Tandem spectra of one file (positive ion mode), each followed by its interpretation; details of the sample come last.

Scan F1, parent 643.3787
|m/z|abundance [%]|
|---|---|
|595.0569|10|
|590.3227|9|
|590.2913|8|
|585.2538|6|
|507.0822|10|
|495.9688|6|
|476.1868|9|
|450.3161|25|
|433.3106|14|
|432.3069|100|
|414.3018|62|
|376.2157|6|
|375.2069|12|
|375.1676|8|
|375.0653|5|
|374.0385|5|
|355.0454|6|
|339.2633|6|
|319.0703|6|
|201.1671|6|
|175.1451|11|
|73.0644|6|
Ion C32H55N2O11+, likely [M+NH4]+ of C32H51NO11; structure open. Retention 585 s.
Structure candidates for C32H51NO11 [M+NH4]+, most likely first: Glycochenodeoxycholic acid 3-glucuronide, CC(CCC(=O)NCC(=O)O)C1CCC2C3C(O)CC4CC(OC5OC(C(=O)O)C(O)C(O)C5O)CCC4(C)C3CCC12C: 0.30 | CC(CCC(=O)NCC(=O)O)C1CCC2C3CCC4CC(OC5OC(C(=O)O)C(O)C(O)C5O)CCC4(C)C3CC(O)C12C (in silico): 0.04 | not listed: 0.66

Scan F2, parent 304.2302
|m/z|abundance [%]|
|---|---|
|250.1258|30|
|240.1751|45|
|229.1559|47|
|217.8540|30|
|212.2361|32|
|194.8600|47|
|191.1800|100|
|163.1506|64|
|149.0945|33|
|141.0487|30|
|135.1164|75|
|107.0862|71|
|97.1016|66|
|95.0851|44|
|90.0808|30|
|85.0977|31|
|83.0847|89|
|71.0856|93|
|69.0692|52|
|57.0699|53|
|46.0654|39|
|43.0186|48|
Low-mass fragments fit 97.1016 C7H13+, 83.0847 C6H11+, 71.0856 C5H11+. Ranked ion formulas (unconfirmed): C16H34NO2S+ 0.21. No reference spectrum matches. Retention 585 s.

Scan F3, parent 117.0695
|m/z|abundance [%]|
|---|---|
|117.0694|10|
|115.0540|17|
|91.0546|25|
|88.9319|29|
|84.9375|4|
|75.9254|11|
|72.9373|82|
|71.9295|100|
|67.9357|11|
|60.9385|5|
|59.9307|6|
Low-mass fragments fit 115.0540 C9H7+, 91.0546 C7H7+. No formula scored well. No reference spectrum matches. Retention 573 s.

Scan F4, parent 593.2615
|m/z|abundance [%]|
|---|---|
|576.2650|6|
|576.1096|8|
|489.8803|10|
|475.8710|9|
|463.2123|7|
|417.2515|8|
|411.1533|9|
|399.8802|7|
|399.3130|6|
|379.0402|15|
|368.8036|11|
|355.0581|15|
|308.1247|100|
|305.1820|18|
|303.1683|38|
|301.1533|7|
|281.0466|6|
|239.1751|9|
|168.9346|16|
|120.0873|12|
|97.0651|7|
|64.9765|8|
Best ion formula, uncertain: C31H37N4O8+. Retention 570 s.

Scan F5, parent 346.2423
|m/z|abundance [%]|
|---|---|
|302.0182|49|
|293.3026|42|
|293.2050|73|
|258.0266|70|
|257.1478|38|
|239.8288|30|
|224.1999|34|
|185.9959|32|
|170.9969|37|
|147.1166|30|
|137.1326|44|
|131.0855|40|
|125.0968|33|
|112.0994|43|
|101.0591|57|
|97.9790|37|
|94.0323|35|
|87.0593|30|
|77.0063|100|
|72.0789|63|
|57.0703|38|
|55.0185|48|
Low-mass fragments fit 137.1326 C10H17+, 131.0855 C10H11+, 55.0185 C3H3O+. No formula scored well. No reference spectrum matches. Retention 576 s.

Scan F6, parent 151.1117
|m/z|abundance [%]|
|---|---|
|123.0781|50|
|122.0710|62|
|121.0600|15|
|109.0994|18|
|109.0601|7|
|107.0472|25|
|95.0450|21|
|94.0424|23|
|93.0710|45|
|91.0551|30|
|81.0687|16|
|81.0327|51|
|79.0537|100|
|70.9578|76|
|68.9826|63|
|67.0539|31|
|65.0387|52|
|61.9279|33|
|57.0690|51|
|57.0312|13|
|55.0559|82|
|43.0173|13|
Low-mass fragments fit 79.0537 C6H7+, 65.0387 C5H5+, 57.0690 C4H9+. No formula scored well. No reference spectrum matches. Retention 586 s.

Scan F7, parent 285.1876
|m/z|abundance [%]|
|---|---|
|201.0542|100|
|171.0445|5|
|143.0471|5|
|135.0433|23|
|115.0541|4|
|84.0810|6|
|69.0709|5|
Best ion formula, uncertain: C16H29O2S+. This ion alone may not settle the call. Much of the strong signal is not assigned to this ion. Retention 571 s.

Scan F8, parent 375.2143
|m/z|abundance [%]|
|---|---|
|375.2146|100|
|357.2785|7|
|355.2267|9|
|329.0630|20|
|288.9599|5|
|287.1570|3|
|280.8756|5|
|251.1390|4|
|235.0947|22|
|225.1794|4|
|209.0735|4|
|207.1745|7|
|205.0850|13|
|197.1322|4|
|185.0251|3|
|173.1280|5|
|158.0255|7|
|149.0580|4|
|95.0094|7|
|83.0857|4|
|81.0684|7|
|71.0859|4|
Best ion formula, uncertain: C20H32NaO5+. Retention 584 s.

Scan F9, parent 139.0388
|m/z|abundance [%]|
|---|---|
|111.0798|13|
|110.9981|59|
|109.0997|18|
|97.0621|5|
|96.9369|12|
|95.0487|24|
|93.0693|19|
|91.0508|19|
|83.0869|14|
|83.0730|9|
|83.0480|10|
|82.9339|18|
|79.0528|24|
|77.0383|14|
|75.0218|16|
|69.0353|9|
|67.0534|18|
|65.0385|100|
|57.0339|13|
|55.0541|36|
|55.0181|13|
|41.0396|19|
Precursor loses CO2 to 95.0487, CH2O2 + H2O to 75.0218, C2H2O3 to 65.0385. Ion C7H7O3+, likely [M+H]+ of C7H6O3; structure open. Retention 587 s.

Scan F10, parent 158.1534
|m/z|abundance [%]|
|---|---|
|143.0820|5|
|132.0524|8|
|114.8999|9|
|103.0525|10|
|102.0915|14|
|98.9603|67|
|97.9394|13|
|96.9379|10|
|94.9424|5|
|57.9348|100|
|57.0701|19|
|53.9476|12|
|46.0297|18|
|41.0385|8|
Precursor loses C4H8 to 102.0915. Best ion formula, uncertain: C9H20NO+. The call may need more than this one scan. Much of the strong signal is not assigned to this ion. Retention 568 s.

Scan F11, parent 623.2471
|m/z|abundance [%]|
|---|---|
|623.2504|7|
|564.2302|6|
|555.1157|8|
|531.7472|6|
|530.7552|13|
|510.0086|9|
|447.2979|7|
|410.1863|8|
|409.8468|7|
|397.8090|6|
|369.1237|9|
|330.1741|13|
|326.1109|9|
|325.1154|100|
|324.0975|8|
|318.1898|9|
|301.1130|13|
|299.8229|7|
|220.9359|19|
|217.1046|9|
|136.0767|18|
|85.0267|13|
Best ion formula, uncertain: C33H36N4NaO7+. This ion alone may not settle the call. Retention 572 s.

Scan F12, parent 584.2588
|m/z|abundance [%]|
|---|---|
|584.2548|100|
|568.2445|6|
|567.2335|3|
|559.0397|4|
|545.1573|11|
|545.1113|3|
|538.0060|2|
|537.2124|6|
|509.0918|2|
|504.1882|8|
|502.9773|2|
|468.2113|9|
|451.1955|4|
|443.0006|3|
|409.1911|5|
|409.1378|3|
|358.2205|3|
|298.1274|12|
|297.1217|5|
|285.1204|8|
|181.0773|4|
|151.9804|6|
Precursor loses NH3 to 567.2335. No formula scored well. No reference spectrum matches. Retention 570 s.

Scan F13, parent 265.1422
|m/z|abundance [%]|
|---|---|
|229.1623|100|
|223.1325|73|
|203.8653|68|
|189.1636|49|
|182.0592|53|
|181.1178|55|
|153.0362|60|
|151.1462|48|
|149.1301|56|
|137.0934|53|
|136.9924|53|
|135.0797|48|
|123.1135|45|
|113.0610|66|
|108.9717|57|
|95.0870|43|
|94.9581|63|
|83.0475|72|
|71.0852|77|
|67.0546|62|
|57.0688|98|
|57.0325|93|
Precursor loses C2H2O to 223.1325. Low-mass fragments fit 71.0852 C5H11+, 57.0688 C4H9+, 57.0325 C3H5O+. No formula scored well. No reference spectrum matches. Retention 588 s.

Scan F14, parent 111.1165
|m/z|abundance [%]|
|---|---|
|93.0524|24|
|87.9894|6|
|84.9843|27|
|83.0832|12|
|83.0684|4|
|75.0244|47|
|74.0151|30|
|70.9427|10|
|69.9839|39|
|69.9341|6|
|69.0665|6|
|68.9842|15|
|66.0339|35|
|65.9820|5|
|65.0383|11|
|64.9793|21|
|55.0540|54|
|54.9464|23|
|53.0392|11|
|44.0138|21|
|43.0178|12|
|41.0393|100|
Precursor loses C4H8 to 55.0540. Best ion formula, uncertain: C8H15+. Much of the strong signal is not assigned to this ion. Retention 580 s.

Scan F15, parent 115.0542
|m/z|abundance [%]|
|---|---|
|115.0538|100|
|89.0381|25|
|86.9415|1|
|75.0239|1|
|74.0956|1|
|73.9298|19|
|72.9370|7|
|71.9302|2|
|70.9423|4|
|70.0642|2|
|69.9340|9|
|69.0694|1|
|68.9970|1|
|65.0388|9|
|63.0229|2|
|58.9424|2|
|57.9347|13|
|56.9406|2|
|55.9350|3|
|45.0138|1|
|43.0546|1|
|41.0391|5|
The ion is C9H7+. Retention 569 s.

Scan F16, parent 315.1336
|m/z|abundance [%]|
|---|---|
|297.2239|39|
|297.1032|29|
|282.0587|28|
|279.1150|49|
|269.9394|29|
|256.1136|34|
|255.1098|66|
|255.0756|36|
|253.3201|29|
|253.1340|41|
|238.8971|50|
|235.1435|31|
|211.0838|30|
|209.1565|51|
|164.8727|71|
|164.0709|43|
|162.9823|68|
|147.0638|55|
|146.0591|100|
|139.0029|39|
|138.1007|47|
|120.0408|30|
Ion C17H19N2O4+, likely [M+H]+ of C17H18N2O4; structure open. Retention 568 s.

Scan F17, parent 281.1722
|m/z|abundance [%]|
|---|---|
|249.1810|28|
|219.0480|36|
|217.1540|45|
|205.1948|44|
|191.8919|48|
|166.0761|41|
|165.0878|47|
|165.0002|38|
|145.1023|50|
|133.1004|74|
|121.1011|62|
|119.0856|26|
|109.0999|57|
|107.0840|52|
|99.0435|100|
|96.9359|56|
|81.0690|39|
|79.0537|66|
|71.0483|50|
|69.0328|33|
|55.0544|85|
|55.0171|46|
Low-mass fragments fit 79.0537 C6H7+, 55.0544 C4H7+, 55.0171 C3H3O+. No formula scored well. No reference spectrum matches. Retention 583 s.

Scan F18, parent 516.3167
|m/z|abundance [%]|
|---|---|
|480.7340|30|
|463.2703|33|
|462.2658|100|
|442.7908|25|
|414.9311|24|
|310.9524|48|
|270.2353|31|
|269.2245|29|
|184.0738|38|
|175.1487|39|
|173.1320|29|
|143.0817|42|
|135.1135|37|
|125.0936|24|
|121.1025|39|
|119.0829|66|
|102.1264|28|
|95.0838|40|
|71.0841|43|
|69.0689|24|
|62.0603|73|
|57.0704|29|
Low-mass fragments fit 173.1320 C13H17+, 62.0603 C2H8NO+, 57.0704 C4H9+. No formula scored well. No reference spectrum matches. Retention 577 s.

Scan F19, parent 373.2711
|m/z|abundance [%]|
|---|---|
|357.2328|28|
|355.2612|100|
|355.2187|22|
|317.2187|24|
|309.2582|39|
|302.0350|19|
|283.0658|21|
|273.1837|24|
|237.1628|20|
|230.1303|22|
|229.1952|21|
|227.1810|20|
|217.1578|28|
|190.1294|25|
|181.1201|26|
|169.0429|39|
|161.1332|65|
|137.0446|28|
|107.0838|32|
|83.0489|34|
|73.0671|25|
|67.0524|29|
Precursor loses H2O to 355.2612. Low-mass fragments fit 161.1332 C12H17+. No formula scored well. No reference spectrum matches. Retention 578 s.

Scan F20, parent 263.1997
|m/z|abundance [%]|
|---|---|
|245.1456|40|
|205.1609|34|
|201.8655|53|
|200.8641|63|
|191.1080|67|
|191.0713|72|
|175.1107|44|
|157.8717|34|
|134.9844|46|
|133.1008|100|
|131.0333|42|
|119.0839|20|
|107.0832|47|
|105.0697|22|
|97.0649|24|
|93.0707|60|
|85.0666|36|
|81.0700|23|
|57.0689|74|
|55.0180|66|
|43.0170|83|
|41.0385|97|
Best ion formula, uncertain: C17H27O2+. Retention 566 s.

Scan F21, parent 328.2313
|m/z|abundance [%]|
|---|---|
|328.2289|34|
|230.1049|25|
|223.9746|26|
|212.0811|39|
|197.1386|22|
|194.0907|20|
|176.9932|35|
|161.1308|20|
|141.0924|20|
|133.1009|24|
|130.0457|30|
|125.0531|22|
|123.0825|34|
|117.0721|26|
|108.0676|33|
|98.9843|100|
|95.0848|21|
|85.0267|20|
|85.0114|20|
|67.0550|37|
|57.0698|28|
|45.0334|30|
Low-mass fragments fit 67.0550 C5H7+, 57.0698 C4H9+, 45.0334 C2H5O+. No formula scored well. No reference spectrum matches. Retention 581 s.

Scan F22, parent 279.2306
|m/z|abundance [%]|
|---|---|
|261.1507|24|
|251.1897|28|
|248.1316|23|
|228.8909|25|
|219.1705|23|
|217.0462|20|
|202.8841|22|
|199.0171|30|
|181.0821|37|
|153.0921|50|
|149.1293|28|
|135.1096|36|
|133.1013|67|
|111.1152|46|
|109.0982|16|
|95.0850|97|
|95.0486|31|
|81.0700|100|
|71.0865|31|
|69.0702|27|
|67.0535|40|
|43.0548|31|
Low-mass fragments fit 133.1013 C10H13+, 95.0850 C7H11+, 81.0700 C6H9+. Ranked ion formulas (unconfirmed): C18H31O2+ 0.23. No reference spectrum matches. Retention 583 s.

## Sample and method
Source: Homo sapiens
MS platform: 6545 Q-TOF LC/MS
Dose: 5 uL injection
Method: reversed-phase LC
Study: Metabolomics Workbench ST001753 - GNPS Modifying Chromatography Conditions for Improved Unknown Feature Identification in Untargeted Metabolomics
Keywords: GNPS
